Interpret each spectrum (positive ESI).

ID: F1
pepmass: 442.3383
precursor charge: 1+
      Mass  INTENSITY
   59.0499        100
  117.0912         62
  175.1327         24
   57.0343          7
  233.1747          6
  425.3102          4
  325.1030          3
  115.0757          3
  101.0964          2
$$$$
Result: [M+NH4]+ of C21H44O8, probably PPG (7), CC(O)COC(C)COC(C)COC(C)COC(C)COC(C)COC(C)CO. RT = 6.1 min.
Structure candidates for C21H44O8 [M+NH4]+, most likely first: PPG (7), CC(O)COC(C)COC(C)COC(C)COC(C)COC(C)COC(C)CO, p=86%; CC(O)COCC(C)OCC(C)OCC(C)OCC(C)OCC(C)OCC(C)O, p=3%; something else, p=11%

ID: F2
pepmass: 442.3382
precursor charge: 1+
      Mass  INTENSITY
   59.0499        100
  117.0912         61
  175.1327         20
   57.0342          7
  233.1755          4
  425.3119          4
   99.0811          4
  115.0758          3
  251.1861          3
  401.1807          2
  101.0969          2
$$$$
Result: [M+NH4]+ of C21H44O8, probably PPG (7), CC(O)COC(C)COC(C)COC(C)COC(C)COC(C)COC(C)CO. Likely class: Organooxygen compounds. RT = 6.1 min.
Structure candidates for C21H44O8 [M+NH4]+, most likely first: PPG (7), CC(O)COC(C)COC(C)COC(C)COC(C)COC(C)COC(C)CO, p=86%; CC(O)COCC(C)OCC(C)OCC(C)OCC(C)OCC(C)OCC(C)O, p=3%; something else, p=11%

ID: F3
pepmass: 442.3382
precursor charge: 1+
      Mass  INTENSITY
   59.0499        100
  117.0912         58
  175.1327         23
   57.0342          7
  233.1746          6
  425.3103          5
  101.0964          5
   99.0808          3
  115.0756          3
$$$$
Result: [M+NH4]+ of C21H44O8, probably PPG (7), CC(O)COC(C)COC(C)COC(C)COC(C)COC(C)COC(C)CO. Likely class: Organooxygen compounds. RT = 6.2 min.
Structure candidates for C21H44O8 [M+NH4]+, most likely first: PPG (7), CC(O)COC(C)COC(C)COC(C)COC(C)COC(C)COC(C)CO, p=86%; CC(O)COCC(C)OCC(C)OCC(C)OCC(C)OCC(C)OCC(C)O, p=3%; something else, p=11%

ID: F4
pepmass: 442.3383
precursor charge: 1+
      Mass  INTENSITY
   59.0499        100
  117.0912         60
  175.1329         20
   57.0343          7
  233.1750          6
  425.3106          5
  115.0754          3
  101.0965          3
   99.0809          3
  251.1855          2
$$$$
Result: [M+NH4]+ of C21H44O8, probably PPG (7), CC(O)COC(C)COC(C)COC(C)COC(C)COC(C)COC(C)CO. RT = 6.2 min.
Structure candidates for C21H44O8 [M+NH4]+, most likely first: PPG (7), CC(O)COC(C)COC(C)COC(C)COC(C)COC(C)COC(C)CO, p=86%; CC(O)COCC(C)OCC(C)OCC(C)OCC(C)OCC(C)OCC(C)O, p=3%; something else, p=11%

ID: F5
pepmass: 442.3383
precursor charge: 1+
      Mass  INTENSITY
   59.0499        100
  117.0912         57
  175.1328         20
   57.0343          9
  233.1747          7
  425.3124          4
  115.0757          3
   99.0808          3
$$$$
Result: [M+NH4]+ of C21H44O8, probably PPG (7), CC(O)COC(C)COC(C)COC(C)COC(C)COC(C)COC(C)CO. RT = 6.2 min.
Structure candidates for C21H44O8 [M+NH4]+, most likely first: PPG (7), CC(O)COC(C)COC(C)COC(C)COC(C)COC(C)COC(C)CO, p=86%; CC(O)COCC(C)OCC(C)OCC(C)OCC(C)OCC(C)OCC(C)O, p=3%; something else, p=11%

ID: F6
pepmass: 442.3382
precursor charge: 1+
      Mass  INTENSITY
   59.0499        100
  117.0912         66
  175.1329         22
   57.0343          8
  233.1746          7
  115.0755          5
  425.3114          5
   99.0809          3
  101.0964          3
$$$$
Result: [M+NH4]+ of C21H44O8, probably PPG (7), CC(O)COC(C)COC(C)COC(C)COC(C)COC(C)COC(C)CO. Likely class: Organooxygen compounds. RT = 6.2 min.
Structure candidates for C21H44O8 [M+NH4]+, most likely first: PPG (7), CC(O)COC(C)COC(C)COC(C)COC(C)COC(C)COC(C)CO, p=86%; CC(O)COCC(C)OCC(C)OCC(C)OCC(C)OCC(C)OCC(C)O, p=3%; something else, p=11%

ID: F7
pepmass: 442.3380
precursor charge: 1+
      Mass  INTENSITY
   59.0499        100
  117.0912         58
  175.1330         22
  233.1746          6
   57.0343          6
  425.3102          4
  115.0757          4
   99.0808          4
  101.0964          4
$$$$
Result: [M+NH4]+ of C21H44O8, probably PPG (7), CC(O)COC(C)COC(C)COC(C)COC(C)COC(C)COC(C)CO. RT = 6.2 min.
Structure candidates for C21H44O8 [M+NH4]+, most likely first: PPG (7), CC(O)COC(C)COC(C)COC(C)COC(C)COC(C)COC(C)CO, p=86%; CC(O)COCC(C)OCC(C)OCC(C)OCC(C)OCC(C)OCC(C)O, p=3%; something else, p=11%

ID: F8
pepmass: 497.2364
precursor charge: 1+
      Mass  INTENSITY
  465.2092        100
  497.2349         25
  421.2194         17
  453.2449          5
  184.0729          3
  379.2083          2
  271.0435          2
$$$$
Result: Losses from the precursor: CH4O to 465.2092. Tentative composition C23H38NaO10+. Another ion of the same compound would help confirm this. RT = 6.2 min

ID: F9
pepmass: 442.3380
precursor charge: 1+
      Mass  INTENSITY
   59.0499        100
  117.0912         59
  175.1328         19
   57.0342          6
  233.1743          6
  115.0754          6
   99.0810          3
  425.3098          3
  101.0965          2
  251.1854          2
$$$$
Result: [M+NH4]+ of C21H44O8, probably PPG (7), CC(O)COC(C)COC(C)COC(C)COC(C)COC(C)COC(C)CO. RT = 6.2 min.
Structure candidates for C21H44O8 [M+NH4]+, most likely first: PPG (7), CC(O)COC(C)COC(C)COC(C)COC(C)COC(C)COC(C)CO, p=86%; CC(O)COCC(C)OCC(C)OCC(C)OCC(C)OCC(C)OCC(C)O, p=3%; something else, p=11%

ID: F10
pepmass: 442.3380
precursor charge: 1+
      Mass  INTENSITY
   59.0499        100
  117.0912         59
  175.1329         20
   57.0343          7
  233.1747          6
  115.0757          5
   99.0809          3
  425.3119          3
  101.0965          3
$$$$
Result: [M+NH4]+ of C21H44O8, probably PPG (7), CC(O)COC(C)COC(C)COC(C)COC(C)COC(C)COC(C)CO. RT = 6.2 min.
Structure candidates for C21H44O8 [M+NH4]+, most likely first: PPG (7), CC(O)COC(C)COC(C)COC(C)COC(C)COC(C)COC(C)CO, p=86%; CC(O)COCC(C)OCC(C)OCC(C)OCC(C)OCC(C)OCC(C)O, p=3%; something else, p=11%

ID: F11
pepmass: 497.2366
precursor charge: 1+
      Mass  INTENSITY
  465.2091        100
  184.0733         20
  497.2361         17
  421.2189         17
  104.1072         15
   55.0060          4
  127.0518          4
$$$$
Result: Losses from the precursor: CH4O to 465.2091. Small ions: 104.1072 C5H14NO+. Often a marker: 104.1072 (choline); isomers are possible. No formula scored well. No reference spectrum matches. RT = 6.3 min

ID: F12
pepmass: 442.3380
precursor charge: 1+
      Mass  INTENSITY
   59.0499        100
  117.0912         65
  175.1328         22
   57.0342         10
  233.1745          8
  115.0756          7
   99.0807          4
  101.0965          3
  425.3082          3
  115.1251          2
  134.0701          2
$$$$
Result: [M+NH4]+ of C21H44O8, probably PPG (7), CC(O)COC(C)COC(C)COC(C)COC(C)COC(C)COC(C)CO. Likely class: Organooxygen compounds. RT = 6.3 min.
Structure candidates for C21H44O8 [M+NH4]+, most likely first: PPG (7), CC(O)COC(C)COC(C)COC(C)COC(C)COC(C)COC(C)CO, p=86%; CC(O)COCC(C)OCC(C)OCC(C)OCC(C)OCC(C)OCC(C)O, p=3%; something else, p=11%

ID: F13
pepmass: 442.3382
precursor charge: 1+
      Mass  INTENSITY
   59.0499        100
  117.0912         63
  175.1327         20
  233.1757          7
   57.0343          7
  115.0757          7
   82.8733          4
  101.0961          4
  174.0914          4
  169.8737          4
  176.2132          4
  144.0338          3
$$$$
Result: [M+NH4]+ of C21H44O8, probably PPG (7), CC(O)COC(C)COC(C)COC(C)COC(C)COC(C)COC(C)CO. RT = 6.3 min.
Structure candidates for C21H44O8 [M+NH4]+, most likely first: PPG (7), CC(O)COC(C)COC(C)COC(C)COC(C)COC(C)COC(C)CO, p=85%; CC(O)COCC(C)OCC(C)OCC(C)OCC(C)OCC(C)OCC(C)O, p=3%; something else, p=12%

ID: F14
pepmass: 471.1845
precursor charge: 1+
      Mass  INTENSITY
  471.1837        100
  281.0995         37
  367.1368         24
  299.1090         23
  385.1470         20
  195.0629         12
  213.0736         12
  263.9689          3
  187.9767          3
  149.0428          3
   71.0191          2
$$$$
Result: [M+Na]+ of C20H32O11, probably CC(O)CC(=O)OC(C)CC(=O)OC(C)CC(=O)OC(C)CC(=O)OC(C)CC(=O)O. RT = 6.3 min.
Structure candidates for C20H32O11 [M+Na]+, most likely first: CC(O)CC(=O)OC(C)CC(=O)OC(C)CC(=O)OC(C)CC(=O)OC(C)CC(=O)O, p=78%; something else, p=22%

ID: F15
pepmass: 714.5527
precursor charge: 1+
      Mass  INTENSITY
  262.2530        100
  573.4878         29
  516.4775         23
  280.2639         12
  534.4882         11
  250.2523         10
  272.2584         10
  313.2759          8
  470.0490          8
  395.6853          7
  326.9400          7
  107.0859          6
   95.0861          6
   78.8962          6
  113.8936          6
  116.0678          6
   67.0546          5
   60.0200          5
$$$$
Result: Losses from the precursor: C6H12O6 to 534.4882. Tentatively the lipid HexCer 34:2;O3 (C40H75NO9, [M+H]+). RT = 6.3 min

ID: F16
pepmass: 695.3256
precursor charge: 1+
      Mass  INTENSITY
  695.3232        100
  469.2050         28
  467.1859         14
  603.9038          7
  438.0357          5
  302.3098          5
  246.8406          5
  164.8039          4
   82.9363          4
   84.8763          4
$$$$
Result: Tentative composition C33H52NaO14+. Another ion of the same compound would help confirm this. RT = 6.4 min

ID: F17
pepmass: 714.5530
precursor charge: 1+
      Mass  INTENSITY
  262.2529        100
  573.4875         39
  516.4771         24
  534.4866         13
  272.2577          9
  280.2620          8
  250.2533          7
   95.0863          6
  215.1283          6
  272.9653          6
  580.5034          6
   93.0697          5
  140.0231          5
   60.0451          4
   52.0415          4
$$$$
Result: Tentatively the lipid HexCer 34:2;O3 (C40H75NO9, [M+H]+). RT = 6.4 min

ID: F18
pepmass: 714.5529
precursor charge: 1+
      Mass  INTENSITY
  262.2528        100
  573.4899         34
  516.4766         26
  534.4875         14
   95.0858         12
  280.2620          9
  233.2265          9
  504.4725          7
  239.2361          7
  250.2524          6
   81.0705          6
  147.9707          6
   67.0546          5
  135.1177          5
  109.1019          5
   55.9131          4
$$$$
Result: Losses from the precursor: C6H12O6 to 534.4875. Tentatively the lipid HexCer 34:2;O3 (C40H75NO9, [M+H]+). RT = 6.4 min

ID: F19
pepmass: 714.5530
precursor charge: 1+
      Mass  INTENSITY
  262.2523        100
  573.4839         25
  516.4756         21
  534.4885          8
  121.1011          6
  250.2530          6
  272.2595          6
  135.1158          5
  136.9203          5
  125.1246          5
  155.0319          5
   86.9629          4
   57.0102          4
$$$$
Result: Tentatively the lipid HexCer 34:2;O3 (C40H75NO9, [M+H]+). RT = 6.4 min

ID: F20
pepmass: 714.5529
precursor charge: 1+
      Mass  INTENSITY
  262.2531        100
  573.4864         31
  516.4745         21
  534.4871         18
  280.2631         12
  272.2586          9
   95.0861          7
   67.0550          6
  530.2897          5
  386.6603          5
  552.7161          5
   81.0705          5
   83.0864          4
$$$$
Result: Losses from the precursor: C6H12O6 to 534.4871. Tentatively the lipid HexCer 34:2;O3 (C40H75NO9, [M+H]+). RT = 6.4 min

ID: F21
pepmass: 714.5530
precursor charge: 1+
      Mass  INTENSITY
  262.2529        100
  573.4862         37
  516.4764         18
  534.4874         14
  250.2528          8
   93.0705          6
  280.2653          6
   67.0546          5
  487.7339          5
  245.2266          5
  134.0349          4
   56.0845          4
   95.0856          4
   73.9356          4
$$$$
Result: Losses from the precursor: C6H12O6 to 534.4874. Tentatively the lipid HexCer 34:2;O3 (C40H75NO9, [M+H]+). RT = 6.4 min

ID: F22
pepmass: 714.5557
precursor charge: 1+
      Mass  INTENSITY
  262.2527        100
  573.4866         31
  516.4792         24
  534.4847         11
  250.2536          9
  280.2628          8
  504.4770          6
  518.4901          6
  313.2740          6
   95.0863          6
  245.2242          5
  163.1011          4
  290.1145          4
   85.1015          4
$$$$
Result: Tentatively the lipid HexCer 34:2;O3 (C40H75NO9, [M+H]+). RT = 6.5 min

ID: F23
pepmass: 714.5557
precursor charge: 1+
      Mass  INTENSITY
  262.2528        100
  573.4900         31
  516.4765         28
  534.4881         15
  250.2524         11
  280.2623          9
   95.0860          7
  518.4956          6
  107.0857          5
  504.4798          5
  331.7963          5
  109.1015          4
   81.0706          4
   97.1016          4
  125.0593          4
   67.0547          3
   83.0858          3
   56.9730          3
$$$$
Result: Tentatively the lipid HexCer 34:2;O3 (C40H75NO9, [M+H]+). RT = 6.5 min

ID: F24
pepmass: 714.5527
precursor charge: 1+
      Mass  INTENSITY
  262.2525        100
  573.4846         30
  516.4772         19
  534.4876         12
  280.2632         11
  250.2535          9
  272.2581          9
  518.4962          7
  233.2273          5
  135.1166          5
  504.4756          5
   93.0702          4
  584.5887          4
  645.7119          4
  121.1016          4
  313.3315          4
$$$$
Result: Losses from the precursor: C6H12O6 to 534.4876. Tentatively the lipid HexCer 34:2;O3 (C40H75NO9, [M+H]+). RT = 6.5 min

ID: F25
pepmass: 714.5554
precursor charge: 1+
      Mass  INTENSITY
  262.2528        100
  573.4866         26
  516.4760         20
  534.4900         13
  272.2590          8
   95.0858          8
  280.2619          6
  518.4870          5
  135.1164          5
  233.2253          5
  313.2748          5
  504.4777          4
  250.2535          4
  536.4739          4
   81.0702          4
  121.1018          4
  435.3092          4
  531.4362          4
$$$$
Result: Losses from the precursor: C6H12O6 to 534.4900. Tentatively the lipid HexCer 34:2;O3 (C40H75NO9, [M+H]+). RT = 6.5 min

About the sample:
Source: Calathea
Mass spectrometer: Orbitrap Fusion
Setting: botanical garden, adult live plants
Material: leaf
Project: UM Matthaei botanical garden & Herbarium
